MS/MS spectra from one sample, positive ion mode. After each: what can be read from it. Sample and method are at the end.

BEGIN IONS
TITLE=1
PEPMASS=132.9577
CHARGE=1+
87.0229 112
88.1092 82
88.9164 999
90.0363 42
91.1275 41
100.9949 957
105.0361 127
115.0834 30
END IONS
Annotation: Reads as inorganic or metal-containing ion. This scan alone may not settle the call. It comes off at 14.3 min.

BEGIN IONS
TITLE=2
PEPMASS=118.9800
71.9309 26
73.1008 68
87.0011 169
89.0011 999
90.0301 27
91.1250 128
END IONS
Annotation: Reads as inorganic or metal-containing ion. This scan alone may not settle the call. It comes off at 14.4 min.

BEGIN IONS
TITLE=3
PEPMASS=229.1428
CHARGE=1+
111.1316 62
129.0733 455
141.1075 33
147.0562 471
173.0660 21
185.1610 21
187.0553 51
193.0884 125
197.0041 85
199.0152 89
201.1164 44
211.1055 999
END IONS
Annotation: The ion is C12H21O4+. This scan alone may not settle the call. Much of the strong signal is not assigned to this ion. It comes off at 14.4 min.

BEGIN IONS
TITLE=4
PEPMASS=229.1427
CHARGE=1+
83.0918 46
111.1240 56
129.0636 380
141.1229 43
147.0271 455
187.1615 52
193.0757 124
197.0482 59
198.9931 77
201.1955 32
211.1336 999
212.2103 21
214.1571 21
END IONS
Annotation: Ion formula probably C12H21O4+. This scan alone may not settle the call. It comes off at 14.3 min.
Peaks:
  211.1336: C12H19O3+ (loss of H2O)

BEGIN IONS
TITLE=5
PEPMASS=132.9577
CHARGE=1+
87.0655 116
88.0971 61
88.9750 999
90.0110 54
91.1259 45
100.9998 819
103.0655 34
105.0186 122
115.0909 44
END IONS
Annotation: Reads as inorganic or metal-containing ion. This scan alone may not settle the call. It comes off at 14.4 min.

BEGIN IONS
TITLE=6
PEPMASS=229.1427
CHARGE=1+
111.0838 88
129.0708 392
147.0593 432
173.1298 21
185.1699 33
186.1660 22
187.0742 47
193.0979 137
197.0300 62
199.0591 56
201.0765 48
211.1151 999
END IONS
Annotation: Ion formula probably C12H21O4+. This scan alone may not settle the call. Much of the strong signal is not assigned to this ion. It comes off at 14.4 min.

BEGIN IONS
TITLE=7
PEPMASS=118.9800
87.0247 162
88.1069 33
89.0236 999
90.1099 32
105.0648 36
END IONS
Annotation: Reads as inorganic or metal-containing ion. This scan alone may not settle the call. It comes off at 14.3 min.

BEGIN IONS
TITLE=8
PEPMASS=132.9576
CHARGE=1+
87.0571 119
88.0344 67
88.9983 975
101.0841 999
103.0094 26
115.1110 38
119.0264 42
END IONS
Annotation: Reads as inorganic or metal-containing ion. This scan alone may not settle the call. It comes off at 14.3 min.

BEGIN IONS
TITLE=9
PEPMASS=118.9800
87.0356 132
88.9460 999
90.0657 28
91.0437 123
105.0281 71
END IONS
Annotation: Reads as inorganic or metal-containing ion. This scan alone may not settle the call. It comes off at 14.3 min.

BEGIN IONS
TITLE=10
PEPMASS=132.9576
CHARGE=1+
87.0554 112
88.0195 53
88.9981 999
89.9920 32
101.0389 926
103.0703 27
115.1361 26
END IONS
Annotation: Reads as inorganic or metal-containing ion. This scan alone may not settle the call. It comes off at 14.4 min.

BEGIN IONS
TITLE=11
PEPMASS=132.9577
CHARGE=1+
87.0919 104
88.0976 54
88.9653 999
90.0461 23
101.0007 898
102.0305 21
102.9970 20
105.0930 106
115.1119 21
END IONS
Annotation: Reads as inorganic or metal-containing ion. This scan alone may not settle the call. It comes off at 14.4 min.

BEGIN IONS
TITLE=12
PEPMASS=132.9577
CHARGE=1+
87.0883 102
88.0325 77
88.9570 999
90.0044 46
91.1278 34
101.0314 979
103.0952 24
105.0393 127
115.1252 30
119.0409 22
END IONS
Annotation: Reads as inorganic or metal-containing ion. This scan alone may not settle the call. It comes off at 14.4 min.

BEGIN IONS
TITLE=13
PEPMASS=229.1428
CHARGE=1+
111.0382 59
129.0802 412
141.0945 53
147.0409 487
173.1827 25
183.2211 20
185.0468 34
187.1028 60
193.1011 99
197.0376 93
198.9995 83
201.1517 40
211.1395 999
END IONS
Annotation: Ion formula probably C12H21O4+. This scan alone may not settle the call. Much of the strong signal is not assigned to this ion. It comes off at 14.4 min.

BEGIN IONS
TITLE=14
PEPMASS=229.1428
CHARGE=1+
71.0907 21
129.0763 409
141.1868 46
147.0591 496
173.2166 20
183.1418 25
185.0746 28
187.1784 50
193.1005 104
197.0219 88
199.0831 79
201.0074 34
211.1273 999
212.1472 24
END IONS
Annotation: Ion formula probably C12H21O4+. This scan alone may not settle the call. Much of the strong signal is not assigned to this ion. It comes off at 14.3 min.

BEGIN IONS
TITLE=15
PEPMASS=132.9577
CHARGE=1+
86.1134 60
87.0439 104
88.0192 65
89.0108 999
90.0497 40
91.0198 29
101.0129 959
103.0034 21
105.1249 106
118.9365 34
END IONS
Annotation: Reads as inorganic or metal-containing ion. This scan alone may not settle the call. It comes off at 14.3 min.

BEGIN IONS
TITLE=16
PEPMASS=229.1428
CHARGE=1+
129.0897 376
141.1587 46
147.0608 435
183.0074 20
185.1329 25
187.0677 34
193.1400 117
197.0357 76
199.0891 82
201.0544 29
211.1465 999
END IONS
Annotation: The ion is C12H21O4+. This scan alone may not settle the call. Much of the strong signal is not assigned to this ion. It comes off at 14.4 min.

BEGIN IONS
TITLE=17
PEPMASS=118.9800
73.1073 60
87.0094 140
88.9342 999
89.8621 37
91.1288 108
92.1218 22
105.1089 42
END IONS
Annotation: Reads as inorganic or metal-containing ion. This scan alone may not settle the call. It comes off at 14.3 min.

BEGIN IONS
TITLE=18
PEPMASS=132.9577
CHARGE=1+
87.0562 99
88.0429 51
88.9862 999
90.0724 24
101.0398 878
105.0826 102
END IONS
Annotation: Reads as inorganic or metal-containing ion. This scan alone may not settle the call. It comes off at 14.4 min.

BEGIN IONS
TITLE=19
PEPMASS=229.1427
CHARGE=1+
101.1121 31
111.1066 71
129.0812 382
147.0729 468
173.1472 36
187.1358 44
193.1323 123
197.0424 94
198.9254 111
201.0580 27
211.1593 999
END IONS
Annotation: Ion formula probably C12H21O4+. This scan alone may not settle the call. Much of the strong signal is not assigned to this ion. It comes off at 14.4 min.

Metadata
Organism: Homo sapiens
Instrument: LTQ Orbitrap Velos (Thermo Scientific)
Material: maternal plasma
Study: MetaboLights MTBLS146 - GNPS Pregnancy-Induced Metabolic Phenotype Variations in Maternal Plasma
Tags: Homo sapiens
